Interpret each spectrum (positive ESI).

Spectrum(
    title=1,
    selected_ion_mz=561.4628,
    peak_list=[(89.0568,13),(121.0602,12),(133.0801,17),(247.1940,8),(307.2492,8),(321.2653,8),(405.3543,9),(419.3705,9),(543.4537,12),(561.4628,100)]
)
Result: Mass differences fit H2O to 543.4537. tR 412 s.

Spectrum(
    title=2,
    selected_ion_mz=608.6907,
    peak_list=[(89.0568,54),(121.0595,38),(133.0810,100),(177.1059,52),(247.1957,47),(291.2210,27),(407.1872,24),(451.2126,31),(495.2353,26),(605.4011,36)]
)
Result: Unassigned. tR 413 s.

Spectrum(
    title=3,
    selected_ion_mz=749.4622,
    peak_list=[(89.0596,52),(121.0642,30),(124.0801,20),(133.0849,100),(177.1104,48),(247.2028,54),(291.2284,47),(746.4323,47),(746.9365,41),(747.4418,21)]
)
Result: Low-mass fragments fit 89.0596 C4H9O2+. tR 414 s.

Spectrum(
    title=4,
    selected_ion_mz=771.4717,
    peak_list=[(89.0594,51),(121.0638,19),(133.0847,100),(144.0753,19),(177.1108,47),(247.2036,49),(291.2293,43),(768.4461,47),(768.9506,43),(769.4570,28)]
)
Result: Low-mass fragments fit 144.0753 C5H10N3O2+, 89.0594 C4H9O2+. tR 415 s.

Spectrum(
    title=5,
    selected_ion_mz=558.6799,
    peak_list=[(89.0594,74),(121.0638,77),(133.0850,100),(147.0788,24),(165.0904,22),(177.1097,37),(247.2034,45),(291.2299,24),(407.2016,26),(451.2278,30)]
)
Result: Low-mass fragments fit 89.0594 C4H9O2+. tR 415 s.

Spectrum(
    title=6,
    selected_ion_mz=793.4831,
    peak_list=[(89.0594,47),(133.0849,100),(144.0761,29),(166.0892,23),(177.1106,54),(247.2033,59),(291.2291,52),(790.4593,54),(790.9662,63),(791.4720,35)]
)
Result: Low-mass fragments fit 89.0594 C4H9O2+. tR 415 s.

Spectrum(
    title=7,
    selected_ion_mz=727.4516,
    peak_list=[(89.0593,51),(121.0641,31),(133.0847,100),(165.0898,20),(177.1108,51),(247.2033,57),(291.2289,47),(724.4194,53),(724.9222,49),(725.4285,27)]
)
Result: Low-mass fragments fit 89.0593 C4H9O2+. tR 415 s.

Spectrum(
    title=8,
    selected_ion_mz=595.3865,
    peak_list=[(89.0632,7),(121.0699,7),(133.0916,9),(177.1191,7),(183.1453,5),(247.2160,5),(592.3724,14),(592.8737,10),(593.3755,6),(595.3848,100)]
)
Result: Tentative composition C31H56NaO9+. A better scan would help confirm this. tR 425 s.

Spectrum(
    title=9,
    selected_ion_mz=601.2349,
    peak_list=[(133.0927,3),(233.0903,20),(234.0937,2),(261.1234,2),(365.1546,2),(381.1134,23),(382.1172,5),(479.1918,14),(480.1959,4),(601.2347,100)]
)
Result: Ranked ion formulas (unconfirmed): C25H37N4O13+ (score 0.10, explains 87%). tR 434 s.

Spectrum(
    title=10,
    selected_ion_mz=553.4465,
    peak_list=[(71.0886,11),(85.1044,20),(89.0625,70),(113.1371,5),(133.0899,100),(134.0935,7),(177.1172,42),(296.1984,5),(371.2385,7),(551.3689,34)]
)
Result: Tentative composition C28H61N2O8+. Another ion of the same compound would help confirm this. Some main peaks are unassigned, so the spectrum may be mixed. tR 439 s.

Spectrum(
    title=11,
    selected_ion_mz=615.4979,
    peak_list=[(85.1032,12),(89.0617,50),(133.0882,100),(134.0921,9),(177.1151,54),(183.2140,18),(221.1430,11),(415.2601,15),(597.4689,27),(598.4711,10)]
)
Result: Tentative composition C37H68NaO5+. The call may need more than this one scan. Some main peaks are unassigned, so the spectrum may be mixed. tR 443 s.

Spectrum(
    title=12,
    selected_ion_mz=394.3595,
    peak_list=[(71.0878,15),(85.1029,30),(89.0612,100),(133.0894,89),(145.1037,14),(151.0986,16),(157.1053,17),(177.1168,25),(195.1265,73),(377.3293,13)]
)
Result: Low-mass fragments fit 89.0612 C4H9O2+, 85.1029 C6H13+. tR 444 s.

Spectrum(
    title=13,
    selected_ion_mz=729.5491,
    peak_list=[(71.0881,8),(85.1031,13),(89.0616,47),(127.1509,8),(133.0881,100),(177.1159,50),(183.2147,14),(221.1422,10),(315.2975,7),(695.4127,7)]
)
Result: Low-mass fragments fit 89.0616 C4H9O2+, 85.1031 C6H13+. tR 446 s.

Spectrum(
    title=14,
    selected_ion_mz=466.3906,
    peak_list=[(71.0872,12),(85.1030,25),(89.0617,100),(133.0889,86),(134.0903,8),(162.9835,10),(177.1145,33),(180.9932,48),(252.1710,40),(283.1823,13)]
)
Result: Low-mass fragments fit 89.0617 C4H9O2+, 85.1030 C6H13+, 71.0872 C5H11+. tR 452 s.

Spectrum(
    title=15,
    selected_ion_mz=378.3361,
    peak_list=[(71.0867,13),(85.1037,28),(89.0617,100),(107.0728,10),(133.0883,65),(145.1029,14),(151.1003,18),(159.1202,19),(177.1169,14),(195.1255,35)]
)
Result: Low-mass fragments fit 89.0617 C4H9O2+, 71.0867 C5H11+. tR 452 s.

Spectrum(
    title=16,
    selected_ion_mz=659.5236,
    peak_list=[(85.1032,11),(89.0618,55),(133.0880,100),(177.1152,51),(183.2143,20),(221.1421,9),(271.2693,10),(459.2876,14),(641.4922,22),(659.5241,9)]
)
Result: Tentative composition C39H72NaO6+. The call may need more than this one scan. Some main peaks are unassigned, so the spectrum may be mixed. tR 454 s.

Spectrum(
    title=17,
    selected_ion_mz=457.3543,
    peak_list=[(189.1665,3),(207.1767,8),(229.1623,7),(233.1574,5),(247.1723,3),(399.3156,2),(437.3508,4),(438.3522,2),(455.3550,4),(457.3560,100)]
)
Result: Tentative composition C24H50NaO6+. Another ion of the same compound would help confirm this. tR 457 s.

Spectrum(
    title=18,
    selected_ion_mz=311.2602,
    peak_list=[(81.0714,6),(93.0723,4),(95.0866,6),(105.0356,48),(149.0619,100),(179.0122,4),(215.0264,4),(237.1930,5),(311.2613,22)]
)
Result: Low-mass fragments fit 95.0866 C7H11+, 81.0714 C6H9+. tR 462 s.

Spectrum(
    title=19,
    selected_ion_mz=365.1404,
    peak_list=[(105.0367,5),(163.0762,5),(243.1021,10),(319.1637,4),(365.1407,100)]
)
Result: Ion C20H22NaO5+, likely [M+Na]+ of C20H22O5; structure open. Likely class: Benzene and substituted derivatives. A better scan would help confirm this. Confidence 0.81. tR 463 s.
Possible structures for C20H22O5 [M+Na]+ (probability): Di(propylene glycol) dibenzoate, CC(COCC(C)OC(=O)c1ccccc1)OC(=O)c1ccccc1 0.20 | 2-(2-benzoyloxypropoxy)propyl benzoate, CC(COC(=O)c1ccccc1)OCC(C)OC(=O)c1ccccc1 0.15 | 3-(3-benzoyloxypropoxy)propyl benzoate, O=C(OCCCOCCCOC(=O)c1ccccc1)c1ccccc1 0.10 | 2-(1-benzoyloxypropan-2-yloxy)propyl benzoate, CC(COC(=O)c1ccccc1)OC(C)COC(=O)c1ccccc1 0.05 | not listed 0.50

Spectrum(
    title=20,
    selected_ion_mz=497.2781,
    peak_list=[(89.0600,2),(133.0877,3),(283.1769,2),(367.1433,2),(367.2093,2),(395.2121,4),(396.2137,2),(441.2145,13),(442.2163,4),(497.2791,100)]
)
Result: Mass differences fit C4H8 to 441.2145. Tentative composition C24H42NaO9+. A better scan would help confirm this. Confidence 0.70. tR 463 s.

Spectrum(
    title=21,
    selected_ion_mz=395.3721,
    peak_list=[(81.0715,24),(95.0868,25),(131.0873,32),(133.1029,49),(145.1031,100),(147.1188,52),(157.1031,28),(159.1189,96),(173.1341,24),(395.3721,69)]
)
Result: Tentative composition C29H47+. Likely class: Steroids and steroid derivatives. A better scan would help confirm this. Confidence 0.89. tR 468 s.

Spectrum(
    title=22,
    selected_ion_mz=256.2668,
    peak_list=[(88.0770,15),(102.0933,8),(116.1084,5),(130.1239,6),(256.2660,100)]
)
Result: Tentatively Palmitamide, CCCCCCCCCCCCCCCC(N)=O or a related isomer (C16H33NO, [M+H]+). A better scan would help confirm this. Confidence 0.53. tR 469 s.
Possible structures for C16H33NO [M+H]+ (probability): Palmitamide, CCCCCCCCCCCCCCCC(N)=O 0.28 | N-tetradecylacetamide, CCCCCCCCCCCCCCNC(C)=O 0.03 | not listed 0.69

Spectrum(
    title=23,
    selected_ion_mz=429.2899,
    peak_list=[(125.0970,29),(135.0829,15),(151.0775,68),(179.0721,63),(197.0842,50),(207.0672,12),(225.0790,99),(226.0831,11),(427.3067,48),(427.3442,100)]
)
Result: Tentative composition C23H41O7+. A better scan would help confirm this. Some main peaks are unassigned, so the spectrum may be mixed. tR 473 s.

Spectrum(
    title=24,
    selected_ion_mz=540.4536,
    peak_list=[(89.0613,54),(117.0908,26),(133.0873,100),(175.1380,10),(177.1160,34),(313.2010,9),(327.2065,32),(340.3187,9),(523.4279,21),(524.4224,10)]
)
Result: Mass differences fit NH3 to 523.4279. Tentative composition C28H62NO8+. A better scan would help confirm this. Confidence 0.74. tR 473 s.

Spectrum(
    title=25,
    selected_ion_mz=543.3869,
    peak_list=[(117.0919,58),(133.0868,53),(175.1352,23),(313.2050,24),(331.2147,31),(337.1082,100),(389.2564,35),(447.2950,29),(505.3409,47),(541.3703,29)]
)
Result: No annotation. tR 476 s.

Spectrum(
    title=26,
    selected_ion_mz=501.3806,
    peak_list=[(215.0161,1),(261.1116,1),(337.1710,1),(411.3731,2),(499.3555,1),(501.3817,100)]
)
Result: Tentative composition C26H54NaO7+. Another ion of the same compound would help confirm this. tR 480 s.

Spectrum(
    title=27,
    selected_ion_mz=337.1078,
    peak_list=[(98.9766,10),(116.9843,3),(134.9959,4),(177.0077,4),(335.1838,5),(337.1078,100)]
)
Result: Tentative composition C18H18NaO5+. A better scan would help confirm this. tR 481 s.

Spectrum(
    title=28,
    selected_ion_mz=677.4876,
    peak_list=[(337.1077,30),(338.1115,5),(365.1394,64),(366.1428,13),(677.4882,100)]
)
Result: Tentative composition C34H70NaO11+. Another ion of the same compound would help confirm this. tR 482 s.

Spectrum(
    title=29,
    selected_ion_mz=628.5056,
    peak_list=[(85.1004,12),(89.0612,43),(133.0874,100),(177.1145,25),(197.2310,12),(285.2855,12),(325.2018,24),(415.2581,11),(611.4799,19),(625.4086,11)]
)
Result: Mass differences fit NH3 to 611.4799. Tentative composition C32H70NO10+. A better scan would help confirm this. Confidence 0.76. tR 483 s.

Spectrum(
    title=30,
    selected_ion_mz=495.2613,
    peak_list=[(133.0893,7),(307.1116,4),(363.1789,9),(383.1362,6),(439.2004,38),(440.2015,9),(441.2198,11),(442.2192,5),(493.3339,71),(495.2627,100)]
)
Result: Mass differences fit C4H8 to 439.2004. Tentative composition C30H40O4P+. A better scan would help confirm this. tR 484 s.

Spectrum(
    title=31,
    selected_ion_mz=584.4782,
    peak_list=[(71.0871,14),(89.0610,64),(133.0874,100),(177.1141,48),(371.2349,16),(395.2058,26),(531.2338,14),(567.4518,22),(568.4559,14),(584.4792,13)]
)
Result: Mass differences fit NH3 to 567.4518. Tentatively CCCCCCCCCCCCCCOCCOCCOCCOCCOCCOCCOCCOCCO or a related isomer (C30H62O9, [M+NH4]+). A better scan would help confirm this. Confidence 0.58. tR 485 s.
Possible structures for C30H62O9 [M+NH4]+ (probability): CCCCCCCCCCCCCCOCCOCCOCCOCCOCCOCCOCCOCCO 0.58 | not listed 0.42

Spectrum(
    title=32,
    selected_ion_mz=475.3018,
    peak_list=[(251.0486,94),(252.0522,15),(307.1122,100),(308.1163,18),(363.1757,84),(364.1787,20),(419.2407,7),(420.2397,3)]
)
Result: Ion C28H44O4P+, likely [M+H]+ of C28H43O4P; structure open. Likely class: Organic phosphoric acids and derivatives. Confidence 0.90. tR 486 s.
Possible structures for C28H43O4P [M+H]+ (probability): bis(2,4-ditert-butylphenyl) hydrogen phosphate, CC(C)(C)c1ccc(OP(=O)(O)Oc2ccc(C(C)(C)C)cc2C(C)(C)C)c(C(C)(C)C)c1 0.30 | bis(2,6-ditert-butylphenyl) hydrogen phosphate, CC(C)(C)c1cccc(C(C)(C)C)c1OP(=O)(O)Oc1c(C(C)(C)C)cccc1C(C)(C)C 0.07 | CC(C)(C)CC(C)(C)c1ccc(OP(=O)(O)Oc2ccc(C(C)(C)CC(C)(C)C)cc2)cc1 0.04 | bis(3,5-ditert-butylphenyl) hydrogen phosphate, CC(C)(C)c1cc(OP(=O)(O)Oc2cc(C(C)(C)C)cc(C(C)(C)C)c2)cc(C(C)(C)C)c1 0.03 | not listed 0.56

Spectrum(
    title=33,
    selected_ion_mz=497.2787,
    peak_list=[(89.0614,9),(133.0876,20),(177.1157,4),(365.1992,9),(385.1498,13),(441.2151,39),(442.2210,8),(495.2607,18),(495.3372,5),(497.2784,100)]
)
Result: Mass differences fit C4H8 to 441.2151. Ion C24H41N4O5S+, likely [M+H]+ of C24H40N4O5S; structure open. A better scan would help confirm this. Confidence 0.76. tR 486 s.
Possible structures for C24H40N4O5S [M+H]+ (probability): Cc1c(C)c(S(=O)(=O)NC(N)=NCCCC(N)C(=O)OC(C)(C)C)c(C)c2c1OC(C)(C)CC2 0.35 | Cc1c(C)c(S(=O)(=O)NC(N)=NCCCCNC(=O)OC(C)(C)C)c(C)c2c1OC(C)(C)CC2 0.04 | not listed 0.61

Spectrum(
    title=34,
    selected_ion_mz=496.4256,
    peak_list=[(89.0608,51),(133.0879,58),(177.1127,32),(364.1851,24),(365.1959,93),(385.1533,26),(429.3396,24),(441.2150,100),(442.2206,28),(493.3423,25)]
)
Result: Tentative composition C26H58NO7+. A better scan would help confirm this. Some main peaks are unassigned, so the spectrum may be mixed. tR 488 s.

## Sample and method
Organism or sample type: Homo sapiens
MS platform: maXis
Preparation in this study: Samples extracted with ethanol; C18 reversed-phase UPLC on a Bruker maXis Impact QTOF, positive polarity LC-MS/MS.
Clinical group: healthy late preterm infant
Material: feces
Method: C18 RP-UPLC maXis Impact positive mode
